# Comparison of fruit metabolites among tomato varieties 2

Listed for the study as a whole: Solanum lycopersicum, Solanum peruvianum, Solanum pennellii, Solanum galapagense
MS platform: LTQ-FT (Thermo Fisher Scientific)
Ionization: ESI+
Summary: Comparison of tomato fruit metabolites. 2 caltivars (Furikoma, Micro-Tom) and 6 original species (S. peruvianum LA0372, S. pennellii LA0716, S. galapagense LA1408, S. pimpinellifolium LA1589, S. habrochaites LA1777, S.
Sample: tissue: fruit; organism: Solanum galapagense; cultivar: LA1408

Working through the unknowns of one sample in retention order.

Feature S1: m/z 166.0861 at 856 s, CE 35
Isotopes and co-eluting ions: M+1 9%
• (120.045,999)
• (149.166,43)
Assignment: Best ion formula, uncertain: C9H12NO2+. A better scan would help confirm this.
Peak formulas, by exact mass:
- 120.045 C7H6NO+

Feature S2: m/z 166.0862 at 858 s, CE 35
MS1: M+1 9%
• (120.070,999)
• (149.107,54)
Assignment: Composition C9H12NO2+; not identified further. A better scan would help confirm this. Some main peaks are unassigned, so the spectrum may be mixed.

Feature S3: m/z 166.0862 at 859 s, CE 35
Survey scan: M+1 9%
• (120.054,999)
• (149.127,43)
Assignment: Best ion formula, uncertain: C9H12NO2+. A better scan would help confirm this. Some main peaks are unassigned, so the spectrum may be mixed.

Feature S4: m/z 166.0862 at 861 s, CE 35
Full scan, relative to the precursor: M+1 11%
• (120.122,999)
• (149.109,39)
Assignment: Composition C9H12NO2+; not identified further. A better scan would help confirm this. Some main peaks are unassigned, so the spectrum may be mixed.

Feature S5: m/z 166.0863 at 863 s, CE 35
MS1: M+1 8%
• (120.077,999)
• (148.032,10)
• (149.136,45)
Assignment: Composition C9H12NO2+; not identified further. A better scan would help confirm this.

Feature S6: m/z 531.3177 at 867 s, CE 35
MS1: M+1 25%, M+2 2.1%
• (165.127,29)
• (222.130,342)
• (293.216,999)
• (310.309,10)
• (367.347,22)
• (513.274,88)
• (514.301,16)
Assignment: [M+H]+ of C28H42N4O6; best candidate, uncertain: Kukoamine A, O=C(CCc1ccc(O)c(O)c1)NCCCNCCCCNCCCNC(=O)CCc1ccc(O)c(O)c1. A better scan would help confirm this.
Peak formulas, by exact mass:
- 293.216 C12H29N4O4+
- 222.130 C16H16N+
Candidates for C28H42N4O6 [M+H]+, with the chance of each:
- 0.57 Kukoamine A, O=C(CCc1ccc(O)c(O)c1)NCCCNCCCCNCCCNC(=O)CCc1ccc(O)c(O)c1
- 0.04 Kukoamine B, NCCCN(CCCCNCCCNC(=O)CCc1ccc(O)c(O)c1)C(=O)CCc1ccc(O)c(O)c1
- 0.03 Kukoamine C, NCCCN(CCCCN(CCCN)C(=O)CCc1ccc(O)c(O)c1)C(=O)CCc1ccc(O)c(O)c1
- 0.36 none of these

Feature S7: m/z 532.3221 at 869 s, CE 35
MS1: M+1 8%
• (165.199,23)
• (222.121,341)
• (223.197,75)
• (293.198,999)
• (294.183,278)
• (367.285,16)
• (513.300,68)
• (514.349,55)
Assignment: [M+H]+ of C28H42N4O6; best candidate, uncertain: Kukoamine A, O=C(CCc1ccc(O)c(O)c1)NCCCNCCCCNCCCNC(=O)CCc1ccc(O)c(O)c1. What was isolated is the M+1 isotope of that ion.

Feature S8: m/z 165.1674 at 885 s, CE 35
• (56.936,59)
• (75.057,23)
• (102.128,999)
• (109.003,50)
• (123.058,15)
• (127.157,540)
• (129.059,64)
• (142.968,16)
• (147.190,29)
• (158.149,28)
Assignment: Reads as multiply charged ion. This ion alone may not settle the call.

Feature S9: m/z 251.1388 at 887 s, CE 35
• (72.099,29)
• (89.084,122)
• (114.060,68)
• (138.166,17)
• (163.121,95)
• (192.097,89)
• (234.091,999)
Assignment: Best ion formula, uncertain: C13H19N2O3+. A better scan would help confirm this. Some main peaks are unassigned, so the spectrum may be mixed.

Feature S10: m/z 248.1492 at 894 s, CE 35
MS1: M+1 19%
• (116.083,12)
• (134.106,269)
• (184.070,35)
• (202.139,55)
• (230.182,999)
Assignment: Best ion formula, uncertain: C11H22NO5+. A better scan would help confirm this. Some main peaks are unassigned, so the spectrum may be mixed.

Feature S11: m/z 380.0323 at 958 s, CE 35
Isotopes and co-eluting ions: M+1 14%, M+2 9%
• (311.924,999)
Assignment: Reads as inorganic or metal-containing ion. A better scan would help confirm this.

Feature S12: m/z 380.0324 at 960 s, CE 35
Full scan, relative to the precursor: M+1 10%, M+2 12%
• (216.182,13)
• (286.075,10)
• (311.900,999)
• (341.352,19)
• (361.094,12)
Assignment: Reads as inorganic or metal-containing ion.

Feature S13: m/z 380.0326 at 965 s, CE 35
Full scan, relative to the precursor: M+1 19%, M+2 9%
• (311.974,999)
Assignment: Reads as inorganic or metal-containing ion. A better scan would help confirm this.

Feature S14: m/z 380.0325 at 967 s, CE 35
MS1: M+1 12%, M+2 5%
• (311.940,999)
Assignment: Reads as inorganic or metal-containing ion. A better scan would help confirm this.

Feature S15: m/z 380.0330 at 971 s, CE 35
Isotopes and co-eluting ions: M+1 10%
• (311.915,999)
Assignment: Reads as inorganic or metal-containing ion. A better scan would help confirm this.

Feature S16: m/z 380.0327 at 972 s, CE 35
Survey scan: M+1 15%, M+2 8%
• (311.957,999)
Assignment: Reads as inorganic or metal-containing ion. A better scan would help confirm this.

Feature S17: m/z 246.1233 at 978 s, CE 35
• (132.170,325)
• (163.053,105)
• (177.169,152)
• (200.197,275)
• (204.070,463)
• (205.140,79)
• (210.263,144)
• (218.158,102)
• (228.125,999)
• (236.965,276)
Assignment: Best ion formula, uncertain: C13H16N3O2+. A better scan would help confirm this. Some main peaks are unassigned, so the spectrum may be mixed.

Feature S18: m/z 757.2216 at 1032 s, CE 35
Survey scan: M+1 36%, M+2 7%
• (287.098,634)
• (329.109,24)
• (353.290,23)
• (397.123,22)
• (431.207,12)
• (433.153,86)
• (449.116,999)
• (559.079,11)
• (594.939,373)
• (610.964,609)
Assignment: Composition C33H41O20+; not identified further. A better scan would help confirm this.
Peak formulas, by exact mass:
- 449.116 C14H25O16+
- 287.098 C9H19O10+

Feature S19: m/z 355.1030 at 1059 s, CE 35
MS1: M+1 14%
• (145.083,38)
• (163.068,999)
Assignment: Composition C16H19O9+; not identified further. A better scan would help confirm this. Some main peaks are unassigned, so the spectrum may be mixed.

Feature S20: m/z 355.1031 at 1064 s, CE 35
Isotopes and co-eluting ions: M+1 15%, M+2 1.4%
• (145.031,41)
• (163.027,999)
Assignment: Composition C16H19O9+; not identified further. A better scan would help confirm this. Some main peaks are unassigned, so the spectrum may be mixed.

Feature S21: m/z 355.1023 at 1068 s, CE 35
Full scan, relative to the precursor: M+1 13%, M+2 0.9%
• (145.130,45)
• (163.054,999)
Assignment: [M+H]+ of C16H18O9; probably Chlorogenic Acid, O=C(C=Cc1ccc(O)c(O)c1)OC1CC(O)(C(=O)O)CC(O)C1O or a near isomer. A better scan would help confirm this.
Peak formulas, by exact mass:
- 163.054 C13H7+
Candidates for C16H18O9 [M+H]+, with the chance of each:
- 0.43 Chlorogenic Acid, O=C(C=Cc1ccc(O)c(O)c1)OC1CC(O)(C(=O)O)CC(O)C1O
- 0.10 Cryptochlorogenic acid, O=C(C=Cc1ccc(O)c(O)c1)OC1C(O)CC(O)(C(=O)O)CC1O
- 0.08 1-Caffeoylquinic acid, O=C(C=Cc1ccc(O)c(O)c1)OC1(C(=O)O)CC(O)C(O)C(O)C1
- 0.03 O=C(C=Cc1ccc(O)c(O)c1)OC1CC(O)C(C(=O)O)C(O)C1O
- 0.03 O=C(C=Cc1ccc(O)c(O)c1)OC(=O)C1(O)CC(O)C(O)C(O)C1
- 0.33 none of these

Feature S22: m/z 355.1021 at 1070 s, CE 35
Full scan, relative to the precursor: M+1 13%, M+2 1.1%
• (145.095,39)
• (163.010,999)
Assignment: Composition C16H19O9+; not identified further. A better scan would help confirm this. Some main peaks are unassigned, so the spectrum may be mixed.

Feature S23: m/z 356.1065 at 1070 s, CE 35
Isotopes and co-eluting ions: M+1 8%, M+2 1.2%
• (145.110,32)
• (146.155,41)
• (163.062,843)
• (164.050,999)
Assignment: Composition C16H19O9+; not identified further. What was isolated is the M+1 isotope of that ion.

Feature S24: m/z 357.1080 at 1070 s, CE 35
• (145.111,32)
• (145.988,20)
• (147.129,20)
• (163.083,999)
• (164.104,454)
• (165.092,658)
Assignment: Best ion formula, uncertain: C16H19O9+. What was isolated is the M+2 isotope of that ion. The spectrum may be mixed.

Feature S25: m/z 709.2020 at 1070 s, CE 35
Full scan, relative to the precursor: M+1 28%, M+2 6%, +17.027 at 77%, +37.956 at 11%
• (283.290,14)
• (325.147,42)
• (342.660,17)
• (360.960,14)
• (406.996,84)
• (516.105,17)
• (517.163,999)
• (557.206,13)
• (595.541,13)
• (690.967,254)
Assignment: Best ion formula, uncertain: C32H37O18+. This ion alone may not settle the call. Some main peaks are unassigned, so the spectrum may be mixed.

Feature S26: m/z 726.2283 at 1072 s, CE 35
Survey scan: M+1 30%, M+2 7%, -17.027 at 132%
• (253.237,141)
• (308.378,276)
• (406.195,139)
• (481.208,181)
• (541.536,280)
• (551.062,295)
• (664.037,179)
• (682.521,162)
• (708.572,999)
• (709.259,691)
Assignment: Composition C32H40NO18+; not identified further. This ion alone may not settle the call. Some main peaks are unassigned, so the spectrum may be mixed.

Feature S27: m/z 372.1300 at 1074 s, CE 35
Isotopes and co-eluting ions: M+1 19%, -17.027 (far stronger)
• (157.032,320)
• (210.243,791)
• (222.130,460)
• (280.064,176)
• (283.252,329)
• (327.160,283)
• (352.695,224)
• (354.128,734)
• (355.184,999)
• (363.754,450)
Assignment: Composition C16H22NO9+; not identified further. This ion alone may not settle the call. Some main peaks are unassigned, so the spectrum may be mixed.

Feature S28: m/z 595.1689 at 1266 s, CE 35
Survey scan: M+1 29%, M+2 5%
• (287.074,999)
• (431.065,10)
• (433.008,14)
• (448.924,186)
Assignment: Best ion formula, uncertain: C27H31O15+. A better scan would help confirm this.
Peak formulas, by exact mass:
- 287.074 C12H15O8+
Candidates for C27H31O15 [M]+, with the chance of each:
- 0.26 Cyanidin-3-O-rutinoside, CC1OC(OCC2OC(Oc3cc4c(O)cc(O)cc4[o+]c3-c3ccc(O)c(O)c3)C(O)C(O)C2O)C(O)C(O)C1O
- 0.74 none of these

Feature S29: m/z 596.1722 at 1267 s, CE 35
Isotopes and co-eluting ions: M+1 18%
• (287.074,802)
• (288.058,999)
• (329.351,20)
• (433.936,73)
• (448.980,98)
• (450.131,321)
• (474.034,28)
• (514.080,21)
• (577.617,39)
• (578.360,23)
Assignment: Tentatively Cyanidin-3-O-rutinoside, CC1OC(OCC2OC(Oc3cc4c(O)cc(O)cc4[o+]c3-c3ccc(O)c(O)c3)C(O)C(O)C2O)C(O)C(O)C1O or a related isomer (C27H31O15, [M]+). What was isolated is the M+1 isotope of that ion.

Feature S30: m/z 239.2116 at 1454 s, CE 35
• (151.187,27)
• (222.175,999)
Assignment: Best ion formula, uncertain: C14H27N2O+. A better scan would help confirm this. Some main peaks are unassigned, so the spectrum may be mixed.

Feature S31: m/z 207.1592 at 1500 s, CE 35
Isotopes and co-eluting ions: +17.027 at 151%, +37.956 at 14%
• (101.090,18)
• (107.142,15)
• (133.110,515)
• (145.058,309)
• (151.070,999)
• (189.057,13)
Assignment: Best ion formula, uncertain: C10H23O4+. A better scan would help confirm this. Some main peaks are unassigned, so the spectrum may be mixed.

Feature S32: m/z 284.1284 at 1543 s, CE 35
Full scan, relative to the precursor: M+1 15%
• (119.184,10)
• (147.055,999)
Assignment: Reads as siloxane background ion. A better scan would help confirm this.

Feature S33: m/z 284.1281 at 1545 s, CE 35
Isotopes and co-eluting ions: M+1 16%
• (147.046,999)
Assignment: Reads as siloxane background ion. A better scan would help confirm this.

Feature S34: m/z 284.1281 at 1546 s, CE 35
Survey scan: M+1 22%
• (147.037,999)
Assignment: Reads as siloxane background ion. A better scan would help confirm this.
